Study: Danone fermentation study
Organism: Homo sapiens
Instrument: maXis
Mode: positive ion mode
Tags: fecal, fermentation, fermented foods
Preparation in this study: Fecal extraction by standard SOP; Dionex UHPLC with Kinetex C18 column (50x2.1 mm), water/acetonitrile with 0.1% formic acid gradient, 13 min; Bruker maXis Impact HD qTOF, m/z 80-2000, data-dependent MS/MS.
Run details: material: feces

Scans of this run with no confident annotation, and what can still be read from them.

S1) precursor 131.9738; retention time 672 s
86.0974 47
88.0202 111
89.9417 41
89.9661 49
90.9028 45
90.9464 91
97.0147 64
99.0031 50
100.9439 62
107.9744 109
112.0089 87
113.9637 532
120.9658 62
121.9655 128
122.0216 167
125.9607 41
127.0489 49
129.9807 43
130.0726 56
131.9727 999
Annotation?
Likely inorganic or metal-containing ion. A better scan would help confirm this. (p = 0.78)

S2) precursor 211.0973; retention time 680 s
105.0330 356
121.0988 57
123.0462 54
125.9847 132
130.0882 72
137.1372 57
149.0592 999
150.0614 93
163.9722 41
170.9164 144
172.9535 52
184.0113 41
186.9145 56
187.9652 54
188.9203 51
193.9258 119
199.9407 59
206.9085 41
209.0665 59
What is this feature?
[M+H]+ of C11H14O4; best candidate, uncertain: 2-(2-Hydroxyethoxy)ethyl benzoate, O=C(OCCOCCO)c1ccccc1. Likely class: Benzene and substituted derivatives. A better scan would help confirm this. (p = 0.65).
Chance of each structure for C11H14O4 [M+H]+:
  2-(2-Hydroxyethoxy)ethyl benzoate, O=C(OCCOCCO)c1ccccc1 0.65
  something else 0.35
Annotated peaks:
  105.0330 C7H5O+
  149.0592 C9H9O2+ loss of C2H6O2

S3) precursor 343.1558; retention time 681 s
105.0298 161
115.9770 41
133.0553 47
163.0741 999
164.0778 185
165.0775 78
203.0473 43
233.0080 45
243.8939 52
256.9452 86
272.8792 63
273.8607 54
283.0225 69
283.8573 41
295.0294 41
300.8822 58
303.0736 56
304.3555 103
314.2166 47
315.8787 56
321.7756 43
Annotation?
Ion formula C20H23O5+; adduct and structure open. A better scan would help confirm this.

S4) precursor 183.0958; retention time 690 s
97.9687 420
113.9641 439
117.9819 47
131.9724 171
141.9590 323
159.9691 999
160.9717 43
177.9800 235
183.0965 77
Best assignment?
Likely inorganic or metal-containing ion. (p = 0.80)

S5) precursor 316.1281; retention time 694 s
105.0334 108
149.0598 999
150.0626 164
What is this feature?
Ranked ion formulas (unconfirmed): C16H18N3O4+ 0.27. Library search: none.

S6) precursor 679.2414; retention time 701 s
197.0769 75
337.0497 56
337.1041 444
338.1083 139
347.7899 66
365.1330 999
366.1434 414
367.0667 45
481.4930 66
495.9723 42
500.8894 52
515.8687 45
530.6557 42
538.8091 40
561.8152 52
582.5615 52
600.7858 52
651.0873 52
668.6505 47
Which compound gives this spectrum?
Best ion formula, uncertain: C35H35N8O5S+. A better scan would help confirm this. (p = 0.73).
Chance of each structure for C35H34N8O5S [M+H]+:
  [C-]#[N+]C(=Cc1cc2c(s1)-c1ccc(N(C)CCOC(=O)NCc3ccc(COc4nc(N)nc5nc[nH]c45)cc3)cc1C2(C)C)C(=O)OC 0.13
  COC(=O)C(C#N)=Cc1cc2c(s1)-c1ccc(N(C)CCOC(=O)NCc3ccc(COc4nc(N)nc5nc[nH]c45)cc3)cc1C2(C)C 0.07
  something else 0.80

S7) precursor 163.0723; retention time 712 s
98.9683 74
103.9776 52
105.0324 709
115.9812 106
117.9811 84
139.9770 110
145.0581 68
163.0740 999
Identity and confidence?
Best ion formula, uncertain: C8H12NaO2+. A better scan would help confirm this.

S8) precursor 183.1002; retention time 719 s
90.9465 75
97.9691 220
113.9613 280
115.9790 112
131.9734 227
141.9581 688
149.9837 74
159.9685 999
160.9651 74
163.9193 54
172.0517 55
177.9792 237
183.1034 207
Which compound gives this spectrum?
Likely inorganic or metal-containing ion. (p = 0.80)

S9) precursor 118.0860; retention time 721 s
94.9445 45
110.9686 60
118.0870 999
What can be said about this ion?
Ion formula C5H12NO2+; adduct and structure open. A better scan would help confirm this.

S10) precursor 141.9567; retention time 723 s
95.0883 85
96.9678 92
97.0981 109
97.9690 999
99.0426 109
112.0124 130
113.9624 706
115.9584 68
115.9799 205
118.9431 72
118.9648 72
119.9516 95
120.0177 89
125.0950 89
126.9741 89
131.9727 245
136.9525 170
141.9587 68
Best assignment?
Likely inorganic or metal-containing ion. (p = 0.80)

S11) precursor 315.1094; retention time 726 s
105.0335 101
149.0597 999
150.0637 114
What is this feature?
Ranked ion formulas (unconfirmed): C15H15N4O4+ 0.11. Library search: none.

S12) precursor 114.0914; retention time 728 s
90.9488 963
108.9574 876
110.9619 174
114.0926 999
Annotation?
Ion formula C6H12NO+; adduct and structure open.

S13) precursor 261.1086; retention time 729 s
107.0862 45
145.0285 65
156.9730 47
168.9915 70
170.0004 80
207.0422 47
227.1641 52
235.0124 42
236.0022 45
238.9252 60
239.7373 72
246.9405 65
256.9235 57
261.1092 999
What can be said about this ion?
Best ion formula, uncertain: C13H18NaO4+. This ion alone may not settle the call.

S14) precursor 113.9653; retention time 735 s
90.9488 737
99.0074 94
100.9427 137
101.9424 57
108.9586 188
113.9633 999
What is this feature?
Likely inorganic or metal-containing ion. A better scan would help confirm this. (p = 0.71)

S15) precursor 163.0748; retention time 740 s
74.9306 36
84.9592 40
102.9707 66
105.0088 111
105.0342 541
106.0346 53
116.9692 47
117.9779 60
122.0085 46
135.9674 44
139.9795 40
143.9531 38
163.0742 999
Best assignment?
Ion formula C10H11O2+; adduct and structure open. A better scan would help confirm this. (p = 0.96).
Chance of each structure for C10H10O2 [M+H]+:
  Allyl benzoate, C=CCOC(=O)c1ccccc1 0.43
  Benzoylacetone, CC(=O)CC(=O)c1ccccc1 0.16
  something else 0.41
Annotated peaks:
  105.0342 C7H5O+ loss of C3H6O
  163.0742 C10H11O2+ (precursor)

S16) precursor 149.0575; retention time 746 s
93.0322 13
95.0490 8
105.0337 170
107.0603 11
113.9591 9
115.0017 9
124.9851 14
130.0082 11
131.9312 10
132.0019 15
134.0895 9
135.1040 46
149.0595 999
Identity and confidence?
By mass alone: 107.0603 C6H7N2+. Formula: undetermined. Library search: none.

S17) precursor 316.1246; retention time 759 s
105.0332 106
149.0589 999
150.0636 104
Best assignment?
Formula: undetermined. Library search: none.

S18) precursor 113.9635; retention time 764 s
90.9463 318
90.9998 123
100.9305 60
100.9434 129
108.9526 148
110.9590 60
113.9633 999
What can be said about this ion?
Likely iron adduct ion: FeC2H4NO+. A better scan would help confirm this. (p = 0.94)

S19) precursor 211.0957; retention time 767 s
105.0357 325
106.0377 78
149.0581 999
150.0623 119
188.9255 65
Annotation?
Ion formula C11H15O4+; adduct and structure open. A better scan would help confirm this. Much of the strong signal is not assigned to this ion.

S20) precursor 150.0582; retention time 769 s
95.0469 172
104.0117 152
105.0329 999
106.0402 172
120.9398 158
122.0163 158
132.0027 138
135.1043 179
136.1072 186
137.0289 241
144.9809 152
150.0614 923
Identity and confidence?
Best ion formula, uncertain: C5H12NO2S+. The call may need more than this one scan.

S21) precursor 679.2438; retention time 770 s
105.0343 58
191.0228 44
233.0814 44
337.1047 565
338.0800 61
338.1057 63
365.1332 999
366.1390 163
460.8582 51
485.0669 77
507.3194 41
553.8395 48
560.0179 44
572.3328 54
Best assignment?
Best ion formula, uncertain: C35H35N8O5S+. A better scan would help confirm this. (p = 0.73).
Chance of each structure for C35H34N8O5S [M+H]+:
  [C-]#[N+]C(=Cc1cc2c(s1)-c1ccc(N(C)CCOC(=O)NCc3ccc(COc4nc(N)nc5nc[nH]c45)cc3)cc1C2(C)C)C(=O)OC 0.13
  COC(=O)C(C#N)=Cc1cc2c(s1)-c1ccc(N(C)CCOC(=O)NCc3ccc(COc4nc(N)nc5nc[nH]c45)cc3)cc1C2(C)C 0.05
  something else 0.82
Annotated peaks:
  105.0343 C7H5O+
  191.0228 C4H7N4O3S+
  485.0669 C23H13N6O5S+
